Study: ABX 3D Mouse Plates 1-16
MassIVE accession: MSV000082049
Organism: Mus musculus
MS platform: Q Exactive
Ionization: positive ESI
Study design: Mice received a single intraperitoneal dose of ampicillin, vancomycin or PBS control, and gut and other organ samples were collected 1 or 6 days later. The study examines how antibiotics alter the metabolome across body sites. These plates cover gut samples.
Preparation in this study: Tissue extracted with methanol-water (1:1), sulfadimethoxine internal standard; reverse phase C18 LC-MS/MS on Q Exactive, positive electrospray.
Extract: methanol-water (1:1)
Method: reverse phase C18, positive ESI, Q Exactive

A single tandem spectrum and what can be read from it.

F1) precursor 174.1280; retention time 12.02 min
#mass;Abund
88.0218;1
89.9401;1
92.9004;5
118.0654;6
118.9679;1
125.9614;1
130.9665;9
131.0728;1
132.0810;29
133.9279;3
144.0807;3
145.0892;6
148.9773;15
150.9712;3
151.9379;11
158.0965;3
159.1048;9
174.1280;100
Tentatively 2,2,4-Trimethyl-1,2-dihydroquinoline, CC1=CC(C)(C)Nc2ccccc21 (C12H15N, [M+H]+).
Ranked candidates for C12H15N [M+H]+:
  52% 2,2,4-Trimethyl-1,2-dihydroquinoline, CC1=CC(C)(C)Nc2ccccc21
  5% 2,2,3-trimethyl-1H-quinoline, CC1=Cc2ccccc2NC1(C)C
  4% 3,3-dimethyl-2-methylidene-1,4-dihydroquinoline, C=C1Nc2ccccc2CC1(C)C
  39% something else
Fragment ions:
  118.0654: C8H8N+
  132.0810: C9H10N+
  144.0807: C10H10N+
  145.0892: C10H11N+•
  158.0965: C11H12N+
  159.1048: C11H13N+•
  174.1280: C12H16N+ precursor
